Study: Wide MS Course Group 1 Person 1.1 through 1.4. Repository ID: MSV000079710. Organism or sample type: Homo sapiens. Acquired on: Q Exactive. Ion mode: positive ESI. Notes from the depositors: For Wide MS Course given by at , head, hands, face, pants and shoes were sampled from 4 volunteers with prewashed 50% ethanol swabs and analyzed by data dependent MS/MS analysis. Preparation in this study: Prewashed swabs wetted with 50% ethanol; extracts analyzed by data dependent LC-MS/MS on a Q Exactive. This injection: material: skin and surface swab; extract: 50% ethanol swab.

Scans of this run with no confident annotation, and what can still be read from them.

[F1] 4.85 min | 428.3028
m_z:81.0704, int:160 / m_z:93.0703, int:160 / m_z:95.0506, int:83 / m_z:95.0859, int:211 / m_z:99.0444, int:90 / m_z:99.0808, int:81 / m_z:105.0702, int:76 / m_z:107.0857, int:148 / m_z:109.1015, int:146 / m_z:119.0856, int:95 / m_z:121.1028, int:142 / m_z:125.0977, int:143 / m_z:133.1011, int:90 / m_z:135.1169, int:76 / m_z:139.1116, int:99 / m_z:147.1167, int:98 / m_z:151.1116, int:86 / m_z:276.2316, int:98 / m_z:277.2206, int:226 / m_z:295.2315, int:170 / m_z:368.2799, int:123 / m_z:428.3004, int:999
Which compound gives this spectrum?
Small ions: 147.1167 C11H15+, 135.1169 C10H15+, 133.1011 C10H13+, 119.0856 C9H11+, 109.1015 C8H13+, 107.0857 C8H11+, 105.0702 C8H9+, 99.0808 C6H11O+, 99.0444 C5H7O2+, 95.0859 C7H11+, 93.0703 C7H9+, 81.0704 C6H9+.

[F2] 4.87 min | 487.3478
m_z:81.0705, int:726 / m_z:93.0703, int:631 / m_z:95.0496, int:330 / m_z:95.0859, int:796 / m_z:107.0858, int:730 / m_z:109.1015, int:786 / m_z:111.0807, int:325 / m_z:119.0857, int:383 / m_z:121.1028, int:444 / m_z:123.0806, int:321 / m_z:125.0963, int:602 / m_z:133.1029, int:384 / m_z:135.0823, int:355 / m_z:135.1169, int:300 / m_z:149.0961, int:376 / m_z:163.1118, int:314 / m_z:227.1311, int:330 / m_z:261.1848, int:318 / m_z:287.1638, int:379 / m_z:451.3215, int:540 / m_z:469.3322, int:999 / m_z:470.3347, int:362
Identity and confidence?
Small ions: 135.1169 C10H15+, 125.0963 C8H13O+, 123.0806 C8H11O+, 119.0857 C9H11+, 111.0807 C7H11O+, 109.1015 C8H13+, 107.0858 C8H11+, 95.0859 C7H11+, 95.0496 C6H7O+, 93.0703 C7H9+, 81.0705 C6H9+.

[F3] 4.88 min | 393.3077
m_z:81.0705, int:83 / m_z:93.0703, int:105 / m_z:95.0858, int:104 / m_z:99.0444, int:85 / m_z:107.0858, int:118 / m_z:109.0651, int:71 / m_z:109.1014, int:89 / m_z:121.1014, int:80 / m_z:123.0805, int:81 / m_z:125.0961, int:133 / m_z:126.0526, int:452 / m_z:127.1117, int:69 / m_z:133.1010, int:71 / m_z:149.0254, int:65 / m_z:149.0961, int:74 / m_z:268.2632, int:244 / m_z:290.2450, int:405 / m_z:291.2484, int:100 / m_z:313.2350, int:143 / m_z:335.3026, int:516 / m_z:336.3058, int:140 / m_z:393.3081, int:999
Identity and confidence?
Tentatively Myristamidopropyl betaine, CCCCCCCCCCCCCC(=O)NCCC[N+](C)(C)CC(=O)[O-] or a related isomer (C21H42N2O3, [M+Na]+). This scan alone may not settle the call.
Chance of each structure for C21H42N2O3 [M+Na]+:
- Myristamidopropyl betaine, CCCCCCCCCCCCCC(=O)NCCC[N+](C)(C)CC(=O)[O-] 59%
- something else 41%
Annotated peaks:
- 81.0705 = C6H9+
- 93.0703 = C7H9+
- 95.0858 = C7H11+
- 99.0444 = C5H7O2+
- 107.0858 = C8H11+
- 109.0651 = C7H9O+
- 109.1014 = C8H13+
- 121.1014 = C9H13+
- 123.0805 = C8H11O+
- 125.0961 = C8H13O+
- 126.0526 = C4H9NNaO2+
- 127.1117 = C8H15O+
- 133.1010 = C10H13+
- 149.0961 = C10H13O+
- 268.2632 = C17H34NO+
- 290.2450 = C17H33NNaO+
- 335.3026 = C19H40N2NaO+
- 393.3081 = C21H42N2NaO3+ precursor

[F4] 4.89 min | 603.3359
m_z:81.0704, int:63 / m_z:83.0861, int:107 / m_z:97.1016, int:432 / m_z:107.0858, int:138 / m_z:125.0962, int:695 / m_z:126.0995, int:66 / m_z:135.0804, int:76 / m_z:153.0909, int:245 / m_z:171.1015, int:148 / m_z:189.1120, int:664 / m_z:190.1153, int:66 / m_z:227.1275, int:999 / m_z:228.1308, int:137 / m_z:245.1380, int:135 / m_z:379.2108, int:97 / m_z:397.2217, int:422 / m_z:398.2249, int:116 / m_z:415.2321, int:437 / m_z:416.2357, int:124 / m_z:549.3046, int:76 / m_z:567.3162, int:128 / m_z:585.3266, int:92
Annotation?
Ion formula probably C30H51O12+.
Annotated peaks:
- 81.0704 = C6H9+
- 83.0861 = C6H11+
- 97.1016 = C7H13+
- 107.0858 = C8H11+
- 125.0962 = C8H13O+
- 135.0804 = C9H11O+
- 153.0909 = C9H13O2+
- 171.1015 = C9H15O3+
- 189.1120 = C9H17O4+
- 227.1275 = C12H19O4+
- 245.1380 = C12H21O5+
- 379.2108 = C21H31O6+
- 397.2217 = C21H33O7+
- 415.2321 = C21H35O8+
- 549.3046 = C30H45O9+
- 567.3162 = C30H47O10+
- 585.3266 = C30H49O11+

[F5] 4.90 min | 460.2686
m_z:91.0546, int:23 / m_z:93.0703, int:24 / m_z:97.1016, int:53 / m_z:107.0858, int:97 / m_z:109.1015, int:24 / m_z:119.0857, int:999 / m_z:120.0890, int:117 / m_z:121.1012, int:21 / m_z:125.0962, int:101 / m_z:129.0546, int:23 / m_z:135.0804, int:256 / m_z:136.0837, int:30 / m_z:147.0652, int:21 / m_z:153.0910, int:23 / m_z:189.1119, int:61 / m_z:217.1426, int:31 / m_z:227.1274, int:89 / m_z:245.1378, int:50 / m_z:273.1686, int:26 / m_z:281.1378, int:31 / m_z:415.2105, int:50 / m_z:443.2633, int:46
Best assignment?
Ion formula probably C26H38NO6+. This scan alone may not settle the call.
Annotated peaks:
- 97.1016 = C7H13+
- 107.0858 = C8H11+
- 119.0857 = C9H11+
- 125.0962 = C8H13O+
- 135.0804 = C9H11O+
- 189.1119 = C9H17O4+
- 227.1274 = C12H19O4+
- 245.1378 = C12H21O5+
- 415.2105 = C24H31O6+

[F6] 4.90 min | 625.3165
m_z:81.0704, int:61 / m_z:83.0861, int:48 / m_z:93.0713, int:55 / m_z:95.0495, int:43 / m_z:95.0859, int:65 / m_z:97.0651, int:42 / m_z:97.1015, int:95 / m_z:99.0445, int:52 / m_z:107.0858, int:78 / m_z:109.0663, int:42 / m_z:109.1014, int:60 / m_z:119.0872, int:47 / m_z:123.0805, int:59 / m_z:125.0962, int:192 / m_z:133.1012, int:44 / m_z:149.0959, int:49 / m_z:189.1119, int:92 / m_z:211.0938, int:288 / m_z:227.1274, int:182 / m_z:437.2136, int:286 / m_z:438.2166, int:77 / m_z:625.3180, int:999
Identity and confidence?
Ion formula probably C30H50NaO12+.
Annotated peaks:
- 81.0704 = C6H9+
- 83.0861 = C6H11+
- 95.0495 = C6H7O+
- 95.0859 = C7H11+
- 97.0651 = C6H9O+
- 97.1015 = C7H13+
- 99.0445 = C5H7O2+
- 107.0858 = C8H11+
- 109.1014 = C8H13+
- 123.0805 = C8H11O+
- 125.0962 = C8H13O+
- 133.1012 = C10H13+
- 149.0959 = C10H13O+
- 189.1119 = C9H17O4+
- 211.0938 = C9H16NaO4+
- 227.1274 = C12H19O4+
- 437.2136 = C21H34NaO8+
- 625.3180 = C30H50NaO12+ precursor

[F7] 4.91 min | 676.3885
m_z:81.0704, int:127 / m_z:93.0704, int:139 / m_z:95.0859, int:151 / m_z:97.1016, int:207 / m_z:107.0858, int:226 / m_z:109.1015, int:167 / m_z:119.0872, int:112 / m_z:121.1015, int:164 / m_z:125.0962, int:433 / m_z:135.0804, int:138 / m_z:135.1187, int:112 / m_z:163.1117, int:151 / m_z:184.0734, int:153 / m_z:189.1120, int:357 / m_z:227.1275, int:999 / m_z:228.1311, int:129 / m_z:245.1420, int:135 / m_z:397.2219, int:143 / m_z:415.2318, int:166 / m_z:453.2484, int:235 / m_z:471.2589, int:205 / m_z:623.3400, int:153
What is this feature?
Small ions: 125.0962 C8H13O+, 121.1015 C9H13+, 109.1015 C8H13+, 107.0858 C8H11+, 97.1016 C7H13+, 95.0859 C7H11+, 93.0704 C7H9+, 81.0704 C6H9+. Tentative formulas, best first: C33H58NO13+, score 0.38.

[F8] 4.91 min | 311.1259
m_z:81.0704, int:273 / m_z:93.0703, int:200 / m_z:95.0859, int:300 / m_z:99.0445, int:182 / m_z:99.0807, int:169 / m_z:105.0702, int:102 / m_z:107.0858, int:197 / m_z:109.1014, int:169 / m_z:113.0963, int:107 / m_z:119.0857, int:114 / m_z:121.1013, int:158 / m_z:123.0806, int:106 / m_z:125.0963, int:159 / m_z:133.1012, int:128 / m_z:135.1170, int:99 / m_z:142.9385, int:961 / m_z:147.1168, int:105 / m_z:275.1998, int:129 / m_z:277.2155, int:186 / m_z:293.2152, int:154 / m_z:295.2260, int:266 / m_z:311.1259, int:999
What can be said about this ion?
Small ions: 147.1168 C11H15+, 135.1170 C10H15+, 133.1012 C10H13+, 125.0963 C8H13O+, 123.0806 C8H11O+, 121.1013 C9H13+, 119.0857 C9H11+, 113.0963 C7H13O+, 109.1014 C8H13+, 107.0858 C8H11+, 105.0702 C8H9+, 99.0807 C6H11O+, 99.0445 C5H7O2+, 95.0859 C7H11+, 93.0703 C7H9+, 81.0704 C6H9+.

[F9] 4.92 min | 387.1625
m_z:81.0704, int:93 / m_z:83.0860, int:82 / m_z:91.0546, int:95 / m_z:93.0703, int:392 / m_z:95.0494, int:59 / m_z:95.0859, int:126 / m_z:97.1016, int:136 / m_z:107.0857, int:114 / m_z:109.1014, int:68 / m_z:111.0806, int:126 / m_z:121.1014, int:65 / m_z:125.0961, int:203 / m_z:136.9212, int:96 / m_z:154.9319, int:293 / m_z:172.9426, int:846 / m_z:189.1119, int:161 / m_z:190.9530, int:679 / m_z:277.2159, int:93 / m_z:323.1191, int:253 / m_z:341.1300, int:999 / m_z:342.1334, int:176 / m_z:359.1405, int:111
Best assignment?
Small ions: 121.1014 C9H13+, 111.0806 C7H11O+, 109.1014 C8H13+, 107.0857 C8H11+, 97.1016 C7H13+, 95.0859 C7H11+, 95.0494 C6H7O+, 93.0703 C7H9+, 91.0546 C7H7+, 83.0860 C6H11+, 81.0704 C6H9+.

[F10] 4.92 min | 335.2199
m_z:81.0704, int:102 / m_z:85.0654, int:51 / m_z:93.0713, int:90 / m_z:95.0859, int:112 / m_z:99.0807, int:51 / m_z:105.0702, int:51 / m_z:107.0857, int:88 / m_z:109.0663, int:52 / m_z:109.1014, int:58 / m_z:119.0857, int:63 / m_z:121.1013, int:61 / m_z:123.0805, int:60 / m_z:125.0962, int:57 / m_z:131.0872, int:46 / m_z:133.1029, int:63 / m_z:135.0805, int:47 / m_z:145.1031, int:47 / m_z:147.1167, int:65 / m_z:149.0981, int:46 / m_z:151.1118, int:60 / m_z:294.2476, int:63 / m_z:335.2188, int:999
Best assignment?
Small ions: 147.1167 C11H15+, 125.0962 C8H13O+, 121.1013 C9H13+, 119.0857 C9H11+, 109.1014 C8H13+, 107.0857 C8H11+, 105.0702 C8H9+, 99.0807 C6H11O+, 95.0859 C7H11+, 85.0654 C5H9O+, 81.0704 C6H9+.

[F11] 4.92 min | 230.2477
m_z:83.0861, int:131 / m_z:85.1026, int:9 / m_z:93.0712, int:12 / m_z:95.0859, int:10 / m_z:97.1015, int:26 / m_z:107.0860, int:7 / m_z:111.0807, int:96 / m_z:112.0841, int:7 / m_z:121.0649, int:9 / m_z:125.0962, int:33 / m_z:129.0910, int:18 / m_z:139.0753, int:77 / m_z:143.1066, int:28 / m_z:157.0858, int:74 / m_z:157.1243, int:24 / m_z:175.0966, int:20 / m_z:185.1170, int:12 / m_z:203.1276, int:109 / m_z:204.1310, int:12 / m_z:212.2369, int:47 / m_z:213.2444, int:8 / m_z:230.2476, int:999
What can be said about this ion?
Likely formula C14H31NO ([M+H]+, ion C14H32NO+).

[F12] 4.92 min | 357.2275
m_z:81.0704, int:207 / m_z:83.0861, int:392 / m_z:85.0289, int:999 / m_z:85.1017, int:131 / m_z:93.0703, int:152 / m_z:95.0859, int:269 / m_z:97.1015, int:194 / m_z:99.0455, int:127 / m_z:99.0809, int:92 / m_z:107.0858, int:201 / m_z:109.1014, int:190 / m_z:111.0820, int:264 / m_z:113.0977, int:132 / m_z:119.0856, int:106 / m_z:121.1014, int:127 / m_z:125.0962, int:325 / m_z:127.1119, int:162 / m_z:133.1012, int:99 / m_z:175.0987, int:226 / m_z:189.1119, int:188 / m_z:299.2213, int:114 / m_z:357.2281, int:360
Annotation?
Ion formula probably C19H33O6+. The call may need more than this one scan.
Annotated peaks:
- 81.0704 = C6H9+
- 83.0861 = C6H11+
- 85.0289 = C4H5O2+
- 85.1017 = C6H13+
- 93.0703 = C7H9+
- 95.0859 = C7H11+
- 97.1015 = C7H13+
- 99.0809 = C6H11O+
- 107.0858 = C8H11+
- 109.1014 = C8H13+
- 119.0856 = C9H11+
- 121.1014 = C9H13+
- 125.0962 = C8H13O+
- 127.1119 = C8H15O+
- 133.1012 = C10H13+
- 189.1119 = C9H17O4+
- 299.2213 = C17H31O4+
- 357.2281 = C19H33O6+ precursor

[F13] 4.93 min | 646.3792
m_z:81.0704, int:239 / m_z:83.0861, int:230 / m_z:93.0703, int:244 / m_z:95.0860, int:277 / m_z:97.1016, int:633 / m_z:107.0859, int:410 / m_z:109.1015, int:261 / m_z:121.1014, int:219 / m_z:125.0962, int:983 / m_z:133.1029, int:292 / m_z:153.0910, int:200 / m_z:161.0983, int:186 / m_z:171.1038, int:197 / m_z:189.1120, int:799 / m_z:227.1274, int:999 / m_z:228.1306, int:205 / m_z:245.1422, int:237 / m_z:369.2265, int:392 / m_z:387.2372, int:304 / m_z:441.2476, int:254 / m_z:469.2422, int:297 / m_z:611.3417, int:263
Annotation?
Ion formula probably C32H56NO12+. This ion alone may not settle the call.
Annotated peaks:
- 81.0704 = C6H9+
- 83.0861 = C6H11+
- 93.0703 = C7H9+
- 95.0860 = C7H11+
- 97.1016 = C7H13+
- 107.0859 = C8H11+
- 109.1015 = C8H13+
- 121.1014 = C9H13+
- 125.0962 = C8H13O+
- 153.0910 = C9H13O2+
- 171.1038 = C12H13N+•
- 189.1120 = C9H17O4+
- 227.1274 = C12H19O4+
- 245.1422 = C15H19NO2+•
- 369.2265 = C20H33O6+
- 387.2372 = C20H35O7+
- 441.2476 = C23H37O8+
- 469.2422 = C24H37O9+
- 611.3417 = C32H51O11+

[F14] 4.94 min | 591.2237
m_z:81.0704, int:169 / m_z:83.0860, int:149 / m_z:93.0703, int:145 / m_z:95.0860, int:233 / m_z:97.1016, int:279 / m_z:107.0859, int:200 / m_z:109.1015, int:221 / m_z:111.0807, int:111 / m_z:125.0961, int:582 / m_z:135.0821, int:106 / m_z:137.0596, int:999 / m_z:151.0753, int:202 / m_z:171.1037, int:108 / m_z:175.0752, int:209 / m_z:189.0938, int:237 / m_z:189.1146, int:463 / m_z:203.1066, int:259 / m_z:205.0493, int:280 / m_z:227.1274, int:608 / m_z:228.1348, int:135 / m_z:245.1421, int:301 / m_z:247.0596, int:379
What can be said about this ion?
Small ions: 111.0807 C7H11O+, 109.1015 C8H13+, 107.0859 C8H11+, 97.1016 C7H13+, 95.0860 C7H11+, 93.0703 C7H9+, 83.0860 C6H11+, 81.0704 C6H9+. Tentative formulas, best first: C21H39N2O17+, score 0.29.

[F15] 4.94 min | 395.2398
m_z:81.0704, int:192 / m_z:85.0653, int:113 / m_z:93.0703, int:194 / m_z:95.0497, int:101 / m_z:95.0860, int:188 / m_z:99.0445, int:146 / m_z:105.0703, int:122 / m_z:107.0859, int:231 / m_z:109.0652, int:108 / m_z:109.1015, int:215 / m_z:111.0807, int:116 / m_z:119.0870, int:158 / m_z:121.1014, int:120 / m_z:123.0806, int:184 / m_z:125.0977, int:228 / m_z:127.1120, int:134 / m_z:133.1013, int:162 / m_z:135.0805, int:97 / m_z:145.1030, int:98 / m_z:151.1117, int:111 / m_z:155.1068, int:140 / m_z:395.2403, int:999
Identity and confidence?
Likely formula C20H36O6 ([M+Na]+, ion C20H36NaO6+). This ion alone may not settle the call.
Annotated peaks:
- 81.0704 = C6H9+
- 85.0653 = C5H9O+
- 93.0703 = C7H9+
- 95.0497 = C6H7O+
- 95.0860 = C7H11+
- 99.0445 = C5H7O2+
- 105.0703 = C8H9+
- 107.0859 = C8H11+
- 109.0652 = C7H9O+
- 109.1015 = C8H13+
- 111.0807 = C7H11O+
- 121.1014 = C9H13+
- 123.0806 = C8H11O+
- 127.1120 = C8H15O+
- 133.1013 = C10H13+
- 135.0805 = C9H11O+
- 151.1117 = C10H15O+
- 155.1068 = C9H15O2+
- 395.2403 = C20H36NaO6+ precursor

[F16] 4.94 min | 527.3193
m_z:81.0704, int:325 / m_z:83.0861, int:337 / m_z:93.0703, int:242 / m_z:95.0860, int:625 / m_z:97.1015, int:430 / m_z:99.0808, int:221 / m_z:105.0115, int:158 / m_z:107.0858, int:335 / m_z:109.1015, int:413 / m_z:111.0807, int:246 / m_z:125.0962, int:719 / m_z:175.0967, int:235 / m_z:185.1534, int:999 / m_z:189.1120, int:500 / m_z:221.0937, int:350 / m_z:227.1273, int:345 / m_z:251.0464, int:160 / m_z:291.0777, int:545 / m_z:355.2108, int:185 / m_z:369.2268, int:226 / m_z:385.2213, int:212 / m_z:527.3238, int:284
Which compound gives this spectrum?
Small ions: 125.0962 C8H13O+, 111.0807 C7H11O+, 109.1015 C8H13+, 107.0858 C8H11+, 99.0808 C6H11O+, 97.1015 C7H13+, 95.0860 C7H11+, 93.0703 C7H9+, 83.0861 C6H11+, 81.0704 C6H9+. Tentative formulas, best first: C26H48NaO9+, score 0.14.

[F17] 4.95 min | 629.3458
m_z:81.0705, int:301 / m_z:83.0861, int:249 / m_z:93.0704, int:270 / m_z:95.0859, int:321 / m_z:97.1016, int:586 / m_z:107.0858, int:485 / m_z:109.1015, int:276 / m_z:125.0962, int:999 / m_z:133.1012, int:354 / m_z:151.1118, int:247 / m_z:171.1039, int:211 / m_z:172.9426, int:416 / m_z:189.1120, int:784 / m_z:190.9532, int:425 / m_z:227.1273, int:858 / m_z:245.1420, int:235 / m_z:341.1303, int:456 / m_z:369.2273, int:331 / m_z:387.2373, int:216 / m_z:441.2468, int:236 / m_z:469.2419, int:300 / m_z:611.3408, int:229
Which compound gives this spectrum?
Small ions: 133.1012 C10H13+, 109.1015 C8H13+, 107.0858 C8H11+, 97.1016 C7H13+, 95.0859 C7H11+, 93.0704 C7H9+, 83.0861 C6H11+, 81.0705 C6H9+.

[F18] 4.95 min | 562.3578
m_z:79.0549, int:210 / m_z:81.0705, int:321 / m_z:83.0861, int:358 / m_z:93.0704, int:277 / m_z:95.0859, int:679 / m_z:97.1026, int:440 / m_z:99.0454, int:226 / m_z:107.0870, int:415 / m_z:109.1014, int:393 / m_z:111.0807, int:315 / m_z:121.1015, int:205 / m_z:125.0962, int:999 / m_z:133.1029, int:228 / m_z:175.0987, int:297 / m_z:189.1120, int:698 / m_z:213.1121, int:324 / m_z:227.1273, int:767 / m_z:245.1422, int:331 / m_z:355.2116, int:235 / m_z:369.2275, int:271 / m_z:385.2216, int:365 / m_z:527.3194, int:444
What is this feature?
Ion formula probably C28H52NO10+.
Annotated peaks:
- 79.0549 = C6H7+
- 81.0705 = C6H9+
- 83.0861 = C6H11+
- 93.0704 = C7H9+
- 95.0859 = C7H11+
- 109.1014 = C8H13+
- 111.0807 = C7H11O+
- 121.1015 = C9H13+
- 125.0962 = C8H13O+
- 175.0987 = C11H13NO+•
- 189.1120 = C9H17O4+
- 213.1121 = C11H17O4+
- 227.1273 = C12H19O4+
- 245.1422 = C15H19NO2+•
- 355.2116 = C19H31O6+
- 369.2275 = C20H33O6+
- 385.2216 = C20H33O7+
- 527.3194 = C28H47O9+

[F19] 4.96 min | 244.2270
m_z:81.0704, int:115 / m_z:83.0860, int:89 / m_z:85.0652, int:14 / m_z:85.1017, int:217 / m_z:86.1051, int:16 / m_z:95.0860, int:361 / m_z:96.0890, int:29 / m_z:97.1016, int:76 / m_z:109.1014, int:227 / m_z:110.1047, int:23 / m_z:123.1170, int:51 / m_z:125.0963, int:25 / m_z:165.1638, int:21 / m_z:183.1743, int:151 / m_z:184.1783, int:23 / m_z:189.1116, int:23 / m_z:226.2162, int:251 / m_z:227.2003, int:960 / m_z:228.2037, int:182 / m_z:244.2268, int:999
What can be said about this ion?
Tentatively N-lauroylethanolamine, CCCCCCCCCCCC(=O)NCCO or a related isomer (C14H29NO2, [M+H]+).
Chance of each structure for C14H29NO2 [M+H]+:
- N-lauroylethanolamine, CCCCCCCCCCCC(=O)NCCO 52%
- N-(3-hydroxypropyl)undecanamide, CCCCCCCCCCC(=O)NCCCO 11%
- 2-aminoethyl dodecanoate, CCCCCCCCCCCC(=O)OCCN 5%
- something else 32%
Annotated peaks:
- 81.0704 = C6H9+
- 83.0860 = C6H11+
- 85.1017 = C6H13+
- 95.0860 = C7H11+
- 97.1016 = C7H13+
- 109.1014 = C8H13+
- 123.1170 = C9H15+
- 183.1743 = C12H23O+
- 226.2162 = C14H28NO+
- 227.2003 = C14H27O2+
- 244.2268 = C14H30NO2+ precursor

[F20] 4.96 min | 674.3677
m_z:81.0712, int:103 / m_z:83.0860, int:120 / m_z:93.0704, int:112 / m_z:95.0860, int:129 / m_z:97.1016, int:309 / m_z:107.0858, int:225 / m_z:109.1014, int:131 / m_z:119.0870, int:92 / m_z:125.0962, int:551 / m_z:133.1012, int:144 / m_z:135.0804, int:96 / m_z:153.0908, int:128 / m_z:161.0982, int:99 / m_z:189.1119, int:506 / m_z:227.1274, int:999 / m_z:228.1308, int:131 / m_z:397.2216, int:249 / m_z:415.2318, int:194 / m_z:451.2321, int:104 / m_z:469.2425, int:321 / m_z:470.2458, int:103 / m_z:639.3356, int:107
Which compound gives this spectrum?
Small ions: 133.1012 C10H13+, 109.1014 C8H13+, 107.0858 C8H11+, 97.1016 C7H13+, 95.0860 C7H11+, 93.0704 C7H9+, 83.0860 C6H11+.

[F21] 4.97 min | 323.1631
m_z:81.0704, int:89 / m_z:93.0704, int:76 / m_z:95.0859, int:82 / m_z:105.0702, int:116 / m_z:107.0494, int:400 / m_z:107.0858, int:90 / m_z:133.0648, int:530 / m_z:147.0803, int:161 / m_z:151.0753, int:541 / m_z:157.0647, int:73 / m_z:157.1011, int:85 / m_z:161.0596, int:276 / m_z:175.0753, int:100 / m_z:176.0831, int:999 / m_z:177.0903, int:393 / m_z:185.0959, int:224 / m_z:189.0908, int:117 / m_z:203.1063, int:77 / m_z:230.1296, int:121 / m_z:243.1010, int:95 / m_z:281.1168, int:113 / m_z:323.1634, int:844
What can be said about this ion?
Precursor loses C3H6 to 281.1168. Tentative formulas, best first: C21H23O3+, score 0.74. Assuming C21H23O3+: assigned ions: 281.1168 C18H17O3+, 243.1010 C15H15O3+, 203.1063 C13H15O2+, 189.0908 C12H13O2+, 185.0959 C13H13O+, 177.0903 C11H13O2+, 175.0753 C11H11O2+, 161.0596 C10H9O2+, 157.1011 C12H13+, 157.0647 C11H9O+, 151.0753 C9H11O2+, 147.0803 C10H11O+, 133.0648 C9H9O+, 107.0858 C8H11+, 107.0494 C7H7O+, 105.0702 C8H9+, 95.0859 C7H11+, 93.0704 C7H9+, 81.0704 C6H9+.

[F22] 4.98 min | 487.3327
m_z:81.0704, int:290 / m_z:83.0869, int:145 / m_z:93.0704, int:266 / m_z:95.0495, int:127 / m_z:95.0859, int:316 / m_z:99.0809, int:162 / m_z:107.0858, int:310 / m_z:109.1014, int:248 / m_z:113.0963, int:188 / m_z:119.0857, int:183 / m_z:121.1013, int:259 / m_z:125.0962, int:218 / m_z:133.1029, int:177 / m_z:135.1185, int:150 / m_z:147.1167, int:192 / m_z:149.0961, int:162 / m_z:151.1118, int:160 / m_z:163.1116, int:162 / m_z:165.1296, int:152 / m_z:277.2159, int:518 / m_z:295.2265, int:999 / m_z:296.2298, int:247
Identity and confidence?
Small ions: 147.1167 C11H15+, 121.1013 C9H13+, 119.0857 C9H11+, 113.0963 C7H13O+, 109.1014 C8H13+, 107.0858 C8H11+, 99.0809 C6H11O+, 95.0859 C7H11+, 95.0495 C6H7O+, 93.0704 C7H9+, 81.0704 C6H9+.
